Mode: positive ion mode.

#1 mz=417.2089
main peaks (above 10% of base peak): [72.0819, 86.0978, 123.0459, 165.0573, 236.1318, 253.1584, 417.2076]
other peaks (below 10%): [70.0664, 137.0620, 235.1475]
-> Low-mass fragments fit 86.0978 C5H12N+, 72.0819 C4H10N+. No formula scored well. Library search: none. Retention time: 4.0 min.

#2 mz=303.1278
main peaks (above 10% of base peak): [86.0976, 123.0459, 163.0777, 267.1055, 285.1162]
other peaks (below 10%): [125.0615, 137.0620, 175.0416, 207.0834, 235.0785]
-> Precursor loses H2O to 285.1162, 2 H2O to 267.1055. Low-mass fragments fit 86.0976 C5H12N+. No formula scored well. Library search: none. Retention time: 4.0 min.

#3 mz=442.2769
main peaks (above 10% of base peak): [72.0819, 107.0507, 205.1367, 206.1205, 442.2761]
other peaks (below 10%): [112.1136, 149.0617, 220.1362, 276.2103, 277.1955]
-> Low-mass fragments fit 112.1136 C7H14N+, 72.0819 C4H10N+. Ranked ion formulas (unconfirmed): C22H40N3O4S+ 0.14. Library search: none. Retention time: 4.0 min.

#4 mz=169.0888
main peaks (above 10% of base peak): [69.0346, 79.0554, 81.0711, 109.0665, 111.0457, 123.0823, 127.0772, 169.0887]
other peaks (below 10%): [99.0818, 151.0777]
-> Precursor loses C2H2O to 127.0772, CH2O2 to 123.0823, C2H4O2 to 109.0665. Low-mass fragments fit 111.0457 C6H7O2+, 99.0818 C6H11O+, 81.0711 C6H9+, 79.0554 C6H7+, 69.0346 C4H5O+. No formula scored well. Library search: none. Retention time: 4.1 min.

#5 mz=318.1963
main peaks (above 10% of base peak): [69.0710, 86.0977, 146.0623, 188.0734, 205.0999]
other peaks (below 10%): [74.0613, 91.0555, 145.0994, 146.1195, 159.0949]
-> Low-mass fragments fit 91.0555 C7H7+, 86.0977 C5H12N+, 69.0710 C5H9+. No formula scored well. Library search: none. Retention time: 4.0 min.

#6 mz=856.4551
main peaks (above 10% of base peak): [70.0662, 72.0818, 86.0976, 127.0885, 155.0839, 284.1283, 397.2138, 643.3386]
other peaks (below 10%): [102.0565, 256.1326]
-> Low-mass fragments fit 102.0565 C4H8NO2+, 86.0976 C5H12N+, 72.0818 C4H10N+, 70.0662 C4H8N+. No formula scored well. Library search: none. Retention time: 4.0 min.

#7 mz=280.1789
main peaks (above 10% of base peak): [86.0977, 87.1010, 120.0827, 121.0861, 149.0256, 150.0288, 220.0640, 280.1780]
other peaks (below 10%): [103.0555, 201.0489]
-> Low-mass fragments fit 86.0977 C5H12N+. No formula scored well. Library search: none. Retention time: 4.1 min.

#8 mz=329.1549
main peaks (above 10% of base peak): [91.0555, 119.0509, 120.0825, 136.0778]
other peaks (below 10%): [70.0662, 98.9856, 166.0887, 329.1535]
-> Tentative composition C15H25N2O4S+. Retention time: 3.8 min.

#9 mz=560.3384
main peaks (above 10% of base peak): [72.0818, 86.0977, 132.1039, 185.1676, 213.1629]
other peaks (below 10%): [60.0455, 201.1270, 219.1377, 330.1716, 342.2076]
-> Low-mass fragments fit 86.0977 C5H12N+, 72.0818 C4H10N+, 60.0455 C2H6NO+. Ranked ion formulas (unconfirmed): C35H46NO5+ 0.14. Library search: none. Retention time: 4.0 min.

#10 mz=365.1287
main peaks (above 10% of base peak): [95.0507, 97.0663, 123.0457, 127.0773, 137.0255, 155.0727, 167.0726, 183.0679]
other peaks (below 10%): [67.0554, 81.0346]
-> The ion at 183.0679 would be the monomer if this is a proton-bound dimer. Low-mass fragments fit 97.0663 C6H9O+, 95.0507 C6H7O+, 81.0346 C5H5O+, 67.0554 C5H7+. No formula scored well. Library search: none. Retention time: 4.1 min.

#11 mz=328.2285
main peaks (above 10% of base peak): [70.0662 [C4H8N+], 86.0976 [C5H12N+], 169.1358, 215.1422 [C15H19O+ loss of C6H11NO], 328.2275 [C21H30NO2+ (precursor)]]
other peaks (below 10%): [72.0819 [C4H10N+], 116.0723 [C5H10NO2+], 183.1520, 197.1307, 211.1479 [C16H19+ loss of C5H11NO2]]
-> Tentative composition C21H30NO2+. This spectrum alone may not be enough to confirm it. Retention time: 3.9 min.
Chance of each structure for C21H29NO2 [M+H]+: 1-hydroxy-3-methyl-2-[(E)-undec-2-enyl]quinolin-4-one, CCCCCCCCC=CCc1c(C)c(=O)c2ccccc2n1O, p=0.06 | CCCCCCC=CCCCCc1cc(O)c2ccccc2[n+]1[O-] (in silico), p=0.06 | none of these, p=0.88

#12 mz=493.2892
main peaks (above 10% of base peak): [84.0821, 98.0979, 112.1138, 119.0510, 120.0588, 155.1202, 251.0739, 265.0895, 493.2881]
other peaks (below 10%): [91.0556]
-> Low-mass fragments fit 98.0979 C6H12N+, 84.0821 C5H10N+. No formula scored well. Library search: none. Retention time: 4.0 min.

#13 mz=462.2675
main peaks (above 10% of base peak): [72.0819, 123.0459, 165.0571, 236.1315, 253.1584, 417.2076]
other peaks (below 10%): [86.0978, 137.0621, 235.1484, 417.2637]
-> Precursor loses C2H7N to 417.2076. Low-mass fragments fit 86.0978 C5H12N+, 72.0819 C4H10N+. No formula scored well. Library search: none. Retention time: 4.1 min.

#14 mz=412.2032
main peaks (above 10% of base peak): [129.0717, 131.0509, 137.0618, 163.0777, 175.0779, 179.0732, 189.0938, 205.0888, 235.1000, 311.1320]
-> No formula scored well. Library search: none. Retention time: 3.9 min.

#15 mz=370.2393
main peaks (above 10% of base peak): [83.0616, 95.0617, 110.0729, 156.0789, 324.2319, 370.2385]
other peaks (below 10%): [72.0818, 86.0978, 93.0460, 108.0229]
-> Precursor loses CH2O2 to 324.2319. Low-mass fragments fit 95.0617 C5H7N2+, 86.0978 C5H12N+, 83.0616 C4H7N2+, 72.0818 C4H10N+. No formula scored well. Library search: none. Retention time: 3.9 min.

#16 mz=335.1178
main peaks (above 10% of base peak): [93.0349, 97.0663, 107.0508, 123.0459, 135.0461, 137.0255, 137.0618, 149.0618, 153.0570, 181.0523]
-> Low-mass fragments fit 97.0663 C6H9O+. No formula scored well. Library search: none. Retention time: 3.9 min.

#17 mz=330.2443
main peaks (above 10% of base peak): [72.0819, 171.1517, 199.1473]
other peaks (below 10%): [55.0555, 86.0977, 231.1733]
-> Low-mass fragments fit 86.0977 C5H12N+, 72.0819 C4H10N+, 55.0555 C4H7+. No formula scored well. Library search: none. Retention time: 4.0 min.

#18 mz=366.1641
main peaks (above 10% of base peak): [67.0554 [C5H7+], 88.0406 [C3H6NO2+], 133.1032, 266.1241, 284.1352, 302.1459, 312.1306, 330.1411, 348.1524, 366.1633 [C17H24N3O6+ (precursor)]]
-> Tentative composition C17H24N3O6+. This spectrum alone may not be enough to confirm it. Retention time: 4.1 min.
Chance of each structure for C17H23N3O6 [M+H]+: Phe-Ala-Glu, CC(NC(=O)C(N)Cc1ccccc1)C(=O)NC(CCC(=O)O)C(=O)O, p=0.06 | Ala-Phe-Glu, CC(N)C(=O)NC(Cc1ccccc1)C(=O)NC(CCC(=O)O)C(=O)O, p=0.04 | none of these, p=0.90

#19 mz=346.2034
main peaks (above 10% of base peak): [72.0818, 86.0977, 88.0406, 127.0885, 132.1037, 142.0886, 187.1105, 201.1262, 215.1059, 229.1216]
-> Ranked ion formulas (unconfirmed): C20H28NO4+ 0.64. If C20H28NO4+: peaks explained: 229.1216 C15H17O2+, 215.1059 C14H15O2+, 201.1262 C14H17O+, 187.1105 C13H15O+. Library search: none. Retention time: 3.9 min.

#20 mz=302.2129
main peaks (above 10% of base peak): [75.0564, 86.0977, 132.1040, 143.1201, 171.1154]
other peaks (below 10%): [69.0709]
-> Low-mass fragments fit 86.0977 C5H12N+, 75.0564 C2H7N2O+, 69.0709 C5H9+. No formula scored well. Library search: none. Retention time: 4.1 min.

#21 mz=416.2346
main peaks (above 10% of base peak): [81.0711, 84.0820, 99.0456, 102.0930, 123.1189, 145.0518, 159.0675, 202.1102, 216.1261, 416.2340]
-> Low-mass fragments fit 102.0930 C5H12NO+, 99.0456 C5H7O2+, 84.0820 C5H10N+, 81.0711 C6H9+. No formula scored well. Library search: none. Retention time: 4.0 min.

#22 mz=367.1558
main peaks (above 10% of base peak): [84.0820 [C5H10N+], 238.0742 [C11H13ClN3O+ loss of C6H11NO2], 367.1548 [C17H24ClN4O3+ (precursor)]]
other peaks (below 10%): [56.0506, 221.0475 [C11H10ClN2O+ loss of C6H14N2O2], 239.0583, 321.1490 [C16H22ClN4O+ loss of CH2O2], 349.1440 [C17H22ClN4O2+ loss of H2O]]
-> Tentative composition C17H24ClN4O3+. Retention time: 4.1 min.

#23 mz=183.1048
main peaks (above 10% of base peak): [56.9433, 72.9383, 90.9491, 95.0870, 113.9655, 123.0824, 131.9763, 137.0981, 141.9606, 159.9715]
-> Precursor loses CH2O2 to 137.0981, C2H4O2 to 123.0824. Low-mass fragments fit 95.0870 C7H11+. No formula scored well. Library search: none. Retention time: 4.1 min.

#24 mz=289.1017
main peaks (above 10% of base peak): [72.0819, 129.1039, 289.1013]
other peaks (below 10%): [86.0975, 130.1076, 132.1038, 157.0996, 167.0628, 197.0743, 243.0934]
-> Low-mass fragments fit 129.1039 C6H13N2O+, 86.0975 C5H12N+, 72.0819 C4H10N+. No formula scored well. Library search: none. Retention time: 3.8 min.

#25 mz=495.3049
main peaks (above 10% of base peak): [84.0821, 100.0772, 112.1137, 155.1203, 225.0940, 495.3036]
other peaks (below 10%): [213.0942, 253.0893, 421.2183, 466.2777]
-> Ranked ion formulas (unconfirmed): C30H43N2O2S+ 0.51. If C30H43N2O2S+: assigned ions: 466.2777 C29H40NO2S+, 421.2183 C27H33O2S+, 225.0940 C12H17O2S+, 213.0942 C11H17O2S+, 112.1137 C7H14N+, 100.0772 C5H10NO+, 84.0821 C5H10N+. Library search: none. Retention time: 3.8 min.

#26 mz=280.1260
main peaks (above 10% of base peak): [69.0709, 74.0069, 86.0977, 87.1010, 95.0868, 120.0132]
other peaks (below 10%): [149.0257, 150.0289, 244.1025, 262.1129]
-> Low-mass fragments fit 95.0868 C7H11+, 86.0977 C5H12N+, 69.0709 C5H9+. No formula scored well. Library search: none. Retention time: 4.0 min.

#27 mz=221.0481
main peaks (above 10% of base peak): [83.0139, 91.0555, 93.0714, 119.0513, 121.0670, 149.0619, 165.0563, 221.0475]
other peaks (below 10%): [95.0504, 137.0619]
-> Ranked ion formulas (unconfirmed): C8H13O5S+ 0.58. The first would be C8H12O5S as [M+H]+. If C8H13O5S+: main product ions: 149.0619 C6H13O2S+, 137.0619 C5H13O2S+, 121.0670 C5H13OS+, 119.0513 C5H11OS+, 95.0504 C6H7O+, 93.0714 C7H9+, 91.0555 C7H7+, 83.0139 C4H3O2+. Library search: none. Retention time: 3.8 min.

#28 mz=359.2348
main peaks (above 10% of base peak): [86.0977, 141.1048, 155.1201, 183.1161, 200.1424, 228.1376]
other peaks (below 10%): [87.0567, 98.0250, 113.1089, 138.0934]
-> Ranked ion formulas (unconfirmed): C21H31N2O3+ 0.69. The first would be C21H30N2O3 as [M+H]+. If C21H31N2O3+: fragments: 228.1376 C15H18NO+, 200.1424 C14H18N+, 183.1161 C14H15+, 113.1089 C6H13N2+, 98.0250 C4H4NO2+, 87.0567 C3H7N2O+, 86.0977 C5H12N+. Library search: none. Retention time: 4.2 min.

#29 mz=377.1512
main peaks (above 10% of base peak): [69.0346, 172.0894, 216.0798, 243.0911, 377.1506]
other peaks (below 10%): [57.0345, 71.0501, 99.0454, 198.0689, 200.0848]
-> Ranked ion formulas (unconfirmed): C22H21N2O4+ 0.77. The first would be C22H20N2O4 as [M+H]+. If C22H21N2O4+: main product ions: 243.0911 C17H11N2+, 216.0798 C16H10N+, 99.0454 C5H7O2+, 71.0501 C4H7O+, 69.0346 C4H5O+, 57.0345 C3H5O+. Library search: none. Retention time: 3.8 min.

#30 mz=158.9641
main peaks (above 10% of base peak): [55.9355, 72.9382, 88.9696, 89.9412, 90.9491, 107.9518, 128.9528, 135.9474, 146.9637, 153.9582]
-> Reads as inorganic or metal-containing ion. Retention time: 4.0 min.

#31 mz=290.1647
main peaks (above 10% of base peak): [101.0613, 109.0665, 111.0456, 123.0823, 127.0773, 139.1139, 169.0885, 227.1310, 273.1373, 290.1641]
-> Precursor loses NH3 to 273.1373. Low-mass fragments fit 111.0456 C6H7O2+, 109.0665 C7H9O+, 101.0613 C5H9O2+. No formula scored well. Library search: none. Retention time: 4.1 min.

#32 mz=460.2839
main peaks (above 10% of base peak): [84.0459 [C4H6NO+], 86.0977 [C5H12N+], 130.0520, 147.0786, 173.1312, 201.1268 [C14H17O+], 260.1644 [C16H22NO2+], 314.2133 [C20H28NO2+ loss of C5H10N2O3]]
other peaks (below 10%): [72.0818 [C4H10N+], 87.0568 [C3H7N2O+]]
-> Tentative composition C25H38N3O5+. Another ion of the same compound would help confirm this. Retention time: 3.9 min.

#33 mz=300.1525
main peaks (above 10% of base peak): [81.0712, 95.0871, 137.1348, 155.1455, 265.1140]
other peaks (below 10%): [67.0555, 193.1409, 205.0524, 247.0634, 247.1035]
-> Precursor loses H2O + NH3 to 265.1140. Low-mass fragments fit 95.0871 C7H11+, 81.0712 C6H9+, 67.0555 C5H7+. No formula scored well. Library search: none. Retention time: 3.9 min.

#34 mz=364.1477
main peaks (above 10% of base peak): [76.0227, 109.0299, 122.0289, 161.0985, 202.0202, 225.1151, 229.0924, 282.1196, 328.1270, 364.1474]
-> Precursor loses 2 H2O to 328.1270. No formula scored well. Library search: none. Retention time: 4.1 min.

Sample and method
Source: Mus musculus
MS platform: Q Exactive
Project: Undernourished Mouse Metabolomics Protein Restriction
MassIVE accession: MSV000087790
